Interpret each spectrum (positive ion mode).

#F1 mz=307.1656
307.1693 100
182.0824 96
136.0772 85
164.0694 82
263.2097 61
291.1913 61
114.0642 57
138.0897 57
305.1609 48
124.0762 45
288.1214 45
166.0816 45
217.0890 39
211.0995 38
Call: Low-mass fragments fit 124.0762 C7H10NO+. Observed at 3.0 min.

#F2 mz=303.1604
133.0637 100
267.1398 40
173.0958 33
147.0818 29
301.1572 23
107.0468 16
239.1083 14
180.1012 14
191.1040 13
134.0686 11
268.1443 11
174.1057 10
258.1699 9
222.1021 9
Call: Tentatively Enterodiol, OCC(Cc1cccc(O)c1)C(CO)Cc1cccc(O)c1 (C18H22O4, [M+H]+). Observed at 3.1 min.

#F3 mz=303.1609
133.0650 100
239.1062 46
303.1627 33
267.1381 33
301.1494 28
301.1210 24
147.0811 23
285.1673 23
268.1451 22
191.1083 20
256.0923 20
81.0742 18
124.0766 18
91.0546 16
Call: Ion formula probably C18H23O4+. This scan alone may not settle the call. Observed at 3.1 min.

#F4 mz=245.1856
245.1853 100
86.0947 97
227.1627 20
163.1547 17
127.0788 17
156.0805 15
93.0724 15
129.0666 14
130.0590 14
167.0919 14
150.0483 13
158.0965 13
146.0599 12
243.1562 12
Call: Ion formula probably C12H25N2O3+. This scan alone may not settle the call. Some main peaks are unassigned, so the spectrum may be mixed. Observed at 3.0 min.

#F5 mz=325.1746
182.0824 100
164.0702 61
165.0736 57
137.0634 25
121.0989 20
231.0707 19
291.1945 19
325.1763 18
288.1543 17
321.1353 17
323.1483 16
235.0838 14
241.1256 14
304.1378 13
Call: Ion formula probably C16H25N2O5+. The call may need more than this one scan. Some main peaks are unassigned, so the spectrum may be mixed. Observed at 3.0 min.

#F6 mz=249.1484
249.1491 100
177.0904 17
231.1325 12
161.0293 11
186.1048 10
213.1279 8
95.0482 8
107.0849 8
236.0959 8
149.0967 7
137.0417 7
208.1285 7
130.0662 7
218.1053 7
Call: Ion formula C15H21O3+; adduct and structure open. Observed at 3.0 min.

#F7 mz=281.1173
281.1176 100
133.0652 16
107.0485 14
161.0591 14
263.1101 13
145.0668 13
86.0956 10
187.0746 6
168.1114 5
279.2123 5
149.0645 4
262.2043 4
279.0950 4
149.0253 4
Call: Low-mass fragments fit 86.0956 C5H12N+. Possible markers: 86.0956 (leucine or isoleucine immonium). Observed at 3.2 min.

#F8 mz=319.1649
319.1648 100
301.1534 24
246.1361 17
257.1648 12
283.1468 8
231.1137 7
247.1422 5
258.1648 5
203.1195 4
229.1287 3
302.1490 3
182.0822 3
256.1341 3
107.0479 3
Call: Ion C17H23N2O4+, likely [M+H]+ of C17H22N2O4; structure open. (p = 0.81). Observed at 3.0 min.
Ranked candidates for C17H22N2O4 [M+H]+: CCc1c(Cc2[nH]c(C(=O)O)c(C)c2CC)[nH]c(C(=O)O)c1C (0.15); 1-(6,7-dimethoxy-4-methylquinolin-2-yl)piperidine-3,4-diol, COc1cc2nc(N3CCC(O)C(O)C3)cc(C)c2cc1OC (0.03); something else (0.82)
Assigned peaks: m/z 319.1648 precursor; m/z 301.1534 C17H21N2O3+ (loss of H2O); m/z 257.1648 C16H21N2O+ (loss of CH2O3); m/z 256.1341 C16H18NO2+ (loss of CH5NO2); m/z 246.1361 C14H18N2O2+•; m/z 231.1137 C13H15N2O2+ (loss of C4H8O2)

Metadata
Source: Mus musculus
Instrument: maXis
Health: no IgA
Time: 4 months
Strain: FVB
Material: feces
Antibiotics: none
Method: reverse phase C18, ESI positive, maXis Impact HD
Extract: ethanol-water (9:1)
Treatment: normal chow diet
Project: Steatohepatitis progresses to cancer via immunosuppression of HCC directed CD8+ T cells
